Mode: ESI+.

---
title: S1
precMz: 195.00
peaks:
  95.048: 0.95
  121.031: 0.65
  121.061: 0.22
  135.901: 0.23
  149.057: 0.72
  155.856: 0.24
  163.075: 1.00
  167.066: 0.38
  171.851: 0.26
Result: Reads as inorganic or metal-containing ion. A better scan would help confirm this. Confidence 0.78. RT 1170 s.

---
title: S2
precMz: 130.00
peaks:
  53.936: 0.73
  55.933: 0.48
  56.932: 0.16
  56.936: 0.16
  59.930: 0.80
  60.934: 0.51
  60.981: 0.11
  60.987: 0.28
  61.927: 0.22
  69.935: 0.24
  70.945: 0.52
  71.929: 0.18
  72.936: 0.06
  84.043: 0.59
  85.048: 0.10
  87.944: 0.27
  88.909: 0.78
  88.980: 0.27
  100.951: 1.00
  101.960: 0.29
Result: Reads as inorganic or metal-containing ion. A better scan would help confirm this. Confidence 0.78. RT 1170 s.

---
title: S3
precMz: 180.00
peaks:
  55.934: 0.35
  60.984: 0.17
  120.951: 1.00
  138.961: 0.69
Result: Reads as inorganic or metal-containing ion. A better scan would help confirm this. Confidence 0.78. RT 1170 s.

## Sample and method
Mass spectrometer: ABI Sciex 5600 TripleTOF
Run type: standard
Run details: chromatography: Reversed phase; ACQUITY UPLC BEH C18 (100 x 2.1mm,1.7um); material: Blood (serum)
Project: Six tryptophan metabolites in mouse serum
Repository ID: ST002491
